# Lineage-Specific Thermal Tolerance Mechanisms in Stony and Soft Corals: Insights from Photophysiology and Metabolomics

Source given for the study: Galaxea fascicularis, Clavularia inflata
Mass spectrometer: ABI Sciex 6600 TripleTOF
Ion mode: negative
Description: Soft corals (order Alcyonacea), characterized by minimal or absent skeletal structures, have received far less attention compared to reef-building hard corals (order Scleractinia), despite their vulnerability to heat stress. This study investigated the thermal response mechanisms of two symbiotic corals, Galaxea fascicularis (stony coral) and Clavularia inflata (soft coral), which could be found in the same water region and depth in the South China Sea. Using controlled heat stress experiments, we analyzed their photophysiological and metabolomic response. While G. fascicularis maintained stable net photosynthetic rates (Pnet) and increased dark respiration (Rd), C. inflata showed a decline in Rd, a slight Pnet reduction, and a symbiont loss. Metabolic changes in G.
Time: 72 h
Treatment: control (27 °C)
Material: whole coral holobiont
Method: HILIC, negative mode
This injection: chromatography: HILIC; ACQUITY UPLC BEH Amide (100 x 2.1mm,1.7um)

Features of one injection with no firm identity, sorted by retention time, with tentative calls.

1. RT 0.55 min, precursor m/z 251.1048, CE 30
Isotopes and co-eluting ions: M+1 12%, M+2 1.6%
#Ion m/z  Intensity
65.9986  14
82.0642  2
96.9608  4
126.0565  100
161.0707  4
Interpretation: Tentative composition C12H15N2O4-. (p = 0.51).
Assigned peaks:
126.0565 C6H8NO2-
65.9986 C3NO-

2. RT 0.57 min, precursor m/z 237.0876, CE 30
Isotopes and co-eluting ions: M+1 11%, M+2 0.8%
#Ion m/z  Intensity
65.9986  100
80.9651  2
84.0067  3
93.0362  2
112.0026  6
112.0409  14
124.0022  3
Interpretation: C11H13N2O4-; most likely C11H14N2O4 as [M-H]-. No structure assigned. A better scan would help confirm this. (p = 0.91).
Assigned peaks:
112.0409 C5H6NO2-
65.9986 C3NO-

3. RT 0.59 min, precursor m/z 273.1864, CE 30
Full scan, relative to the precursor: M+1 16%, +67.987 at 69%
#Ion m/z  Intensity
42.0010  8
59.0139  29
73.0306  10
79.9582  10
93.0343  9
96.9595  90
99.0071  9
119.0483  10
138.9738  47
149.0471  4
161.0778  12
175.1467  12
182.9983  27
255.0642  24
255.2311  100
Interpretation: Composition C18H25O2-; not identified further. This ion alone may not settle the call. Much of the strong signal is not assigned to this ion.

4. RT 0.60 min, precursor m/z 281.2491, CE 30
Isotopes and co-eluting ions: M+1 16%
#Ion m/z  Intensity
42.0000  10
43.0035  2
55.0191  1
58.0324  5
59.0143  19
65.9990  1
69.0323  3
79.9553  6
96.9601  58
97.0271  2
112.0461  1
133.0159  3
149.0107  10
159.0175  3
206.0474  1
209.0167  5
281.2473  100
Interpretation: Composition C18H33O2-; not identified further. A better scan would help confirm this.

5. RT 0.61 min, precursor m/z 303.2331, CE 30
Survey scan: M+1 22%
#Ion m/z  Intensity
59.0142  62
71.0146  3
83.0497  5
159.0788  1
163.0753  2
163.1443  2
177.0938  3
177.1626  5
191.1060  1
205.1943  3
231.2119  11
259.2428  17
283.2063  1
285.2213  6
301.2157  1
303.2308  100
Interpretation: Neutral losses: CO2 to 259.2428. Ranked ion formulas (unconfirmed): C20H31O2- (63% of fragment height). Top candidate: [M-H]- of C20H32O2. Assuming C20H31O2-: fragment formulas: 285.2213 C20H29O-, 259.2428 C19H31-, 231.2119 C17H27-, 83.0497 C5H7O-, 71.0146 C3H3O2-, 59.0142 C2H3O2-. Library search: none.

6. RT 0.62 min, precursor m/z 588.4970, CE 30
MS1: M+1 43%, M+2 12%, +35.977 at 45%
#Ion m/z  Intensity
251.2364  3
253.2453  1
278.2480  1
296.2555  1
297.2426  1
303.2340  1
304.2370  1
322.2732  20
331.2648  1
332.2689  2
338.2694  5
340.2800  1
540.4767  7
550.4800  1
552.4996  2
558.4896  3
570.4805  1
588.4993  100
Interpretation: Tentative composition C37H66NO4-.

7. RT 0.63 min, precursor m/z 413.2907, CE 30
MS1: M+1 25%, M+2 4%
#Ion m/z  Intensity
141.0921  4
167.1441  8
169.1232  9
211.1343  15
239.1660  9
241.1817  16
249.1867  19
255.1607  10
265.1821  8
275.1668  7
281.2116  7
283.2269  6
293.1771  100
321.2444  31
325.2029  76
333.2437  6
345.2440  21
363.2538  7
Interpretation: Tentative composition C23H41O6-. (p = 0.59).
Assigned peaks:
363.2538 C22H35O4- (CH6O2 lost)
345.2440 C22H33O3- (CH8O3 lost)
333.2437 C21H33O3- (C2H8O3 lost)
325.2029 C18H29O5- (C5H12O lost)
321.2444 C20H33O3- (C3H8O3 lost)
283.2269 C17H31O3-
281.2116 C17H29O3-
265.1821 C16H25O3-
255.1607 C14H23O4-
249.1867 C16H25O2-
241.1817 C14H25O3-
239.1660 C14H23O3-
211.1343 C12H19O3-
169.1232 C10H17O2-
167.1441 C11H19O-
141.0921 C8H13O2-

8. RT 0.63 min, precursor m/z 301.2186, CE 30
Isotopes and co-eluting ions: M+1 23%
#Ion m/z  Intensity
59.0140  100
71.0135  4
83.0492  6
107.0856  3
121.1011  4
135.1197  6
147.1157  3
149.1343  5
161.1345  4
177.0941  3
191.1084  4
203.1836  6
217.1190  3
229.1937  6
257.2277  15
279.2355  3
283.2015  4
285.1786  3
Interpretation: C20H29O2-; most likely C20H30O2 as [M-H]-. No structure assigned. A better scan would help confirm this. (p = 0.73).
Assigned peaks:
257.2277 C19H29- (CO2 lost)
149.1343 C11H17-
71.0135 C3H3O2-
59.0140 C2H3O2-
